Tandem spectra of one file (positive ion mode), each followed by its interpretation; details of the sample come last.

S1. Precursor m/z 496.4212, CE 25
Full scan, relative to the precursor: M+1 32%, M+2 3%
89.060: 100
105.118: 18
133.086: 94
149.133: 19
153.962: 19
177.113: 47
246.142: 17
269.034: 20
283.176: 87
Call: C26H58NO7+; most likely C26H54O7 as [M+NH4]+. No structure assigned. (p = 0.89). It comes off at 1160 s.
Possible structures for C26H54O7 [M+NH4]+ (probability): 3,6,9,12,15,18-Hexaoxadotriacontan-1-ol, CCCCCCCCCCCCCCOCCOCCOCCOCCOCCOCCO (30%) | CCCCCCCCCCCCC(C)OCCOCCOCCOCCOCCOCCO (in silico) (7%) | something else (63%)

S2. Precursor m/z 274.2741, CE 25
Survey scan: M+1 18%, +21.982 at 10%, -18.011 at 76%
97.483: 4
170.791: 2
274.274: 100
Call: Best ion formula, uncertain: C16H36NO2+. This scan alone may not settle the call. It comes off at 1156 s.

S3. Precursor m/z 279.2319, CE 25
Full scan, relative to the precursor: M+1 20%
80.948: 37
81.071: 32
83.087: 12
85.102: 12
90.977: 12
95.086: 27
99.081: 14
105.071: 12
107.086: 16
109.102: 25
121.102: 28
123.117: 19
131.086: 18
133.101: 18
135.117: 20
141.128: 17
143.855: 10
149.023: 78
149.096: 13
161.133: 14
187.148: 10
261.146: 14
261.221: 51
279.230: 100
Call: Precursor loses H2O to 261.221. Low-mass fragments fit 141.128 C9H17O+, 135.117 C10H15+, 133.101 C10H13+, 123.117 C9H15+, 121.102 C9H13+, 109.102 C8H13+, 95.086 C7H11+, 81.071 C6H9+. It comes off at 1163 s.

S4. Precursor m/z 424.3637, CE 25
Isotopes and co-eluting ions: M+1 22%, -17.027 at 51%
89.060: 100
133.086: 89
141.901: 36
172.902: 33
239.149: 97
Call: Tentatively Laureth-5, CCCCCCCCCCCCOCCOCCOCCOCCOCCO or a related isomer (C22H46O6, [M+NH4]+). Likely class: Organooxygen compounds. (p = 0.67). It comes off at 1160 s.
Possible structures for C22H46O6 [M+NH4]+ (probability): Laureth-5, CCCCCCCCCCCCOCCOCCOCCOCCOCCO (67%) | something else (33%)

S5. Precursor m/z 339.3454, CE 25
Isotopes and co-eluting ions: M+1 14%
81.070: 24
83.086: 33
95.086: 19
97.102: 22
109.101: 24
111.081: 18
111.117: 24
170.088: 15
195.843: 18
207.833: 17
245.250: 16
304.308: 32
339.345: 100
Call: Composition C22H44NO+; not identified further. Likely class: Fatty Acyls. The selected precursor is its M+1 isotope peak. (p = 0.98). It comes off at 1156 s.

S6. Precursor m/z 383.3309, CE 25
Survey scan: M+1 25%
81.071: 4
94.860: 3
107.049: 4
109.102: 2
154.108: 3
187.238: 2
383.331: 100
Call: Best ion formula, uncertain: C27H43O+. (p = 0.79). It comes off at 1163 s.
Possible structures for C27H42O [M+H]+ (probability): 1-[4-[(E)-oct-2-enoxy]phenyl]-4-pentylbicyclo[2.2.2]octane, CCCCCC=CCOc1ccc(C23CCC(CCCCC)(CC2)CC3)cc1 (9%) | 1-heptyl-4-[4-[(E)-hex-2-enoxy]phenyl]bicyclo[2.2.2]octane, CCCC=CCOc1ccc(C23CCC(CCCCCCC)(CC2)CC3)cc1 (3%) | CCCCCC1CCC(C(CC2CC=CCC2)c2ccc(OCC)cc2)CC1 (3%) | something else (85%)

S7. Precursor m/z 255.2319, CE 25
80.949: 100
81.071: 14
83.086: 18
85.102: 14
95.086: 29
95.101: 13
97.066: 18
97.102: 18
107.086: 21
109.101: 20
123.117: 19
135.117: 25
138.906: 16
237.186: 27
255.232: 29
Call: Fragments: 135.117 C10H15+, 109.101 C8H13+, 107.086 C8H11+, 95.086 C7H11+. Composition C16H31O2+; not identified further. (p = 0.98) The spectrum may be mixed. It comes off at 1165 s.
Possible structures for C16H30O2 [M+H]+ (probability): 11Z-Tetradecenyl acetate, CCC=CCCCCCCCCCCOC(C)=O (8%) | 16-Hexadecanolide, O=C1CCCCCCCCCCCCCCCO1 (6%) | something else (86%)

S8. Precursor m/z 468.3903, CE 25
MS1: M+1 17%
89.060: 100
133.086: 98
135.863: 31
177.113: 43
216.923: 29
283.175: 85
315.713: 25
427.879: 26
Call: C24H54NO7+; most likely C24H50O7 as [M+NH4]+. No structure assigned. Likely class: Organooxygen compounds. (p = 0.75). It comes off at 1158 s.
Possible structures for C24H50O7 [M+NH4]+ (probability): Hexaethylene glycol monododecyl ether, CCCCCCCCCCCCOCCOCCOCCOCCOCCOCCO (14%) | CCCCCCCCCCC(C)OCCOCCOCCOCCOCCOCCO (in silico) (10%) | CC(C)CC(C)CC(CC(C)C)OCCOCCOCCOCCOCCOCCO (5%) | something else (71%)

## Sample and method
Species: Homo sapiens
Mass spectrometer: Thermo Q Exactive Orbitrap
Genotype: STBD1 knockdown (shSTBD1)
Method: positive ion mode
Extract: methanol-chloroform lipid extraction
Material: renal cancer cells
Strain: RCC4
Medium: DMEM with 10% fetal bovine serum
Dataset: Targeted Lipidomic Profiling of STBD1 Knockdown in Clear Cell Renal Carcinoma Cells
Accession: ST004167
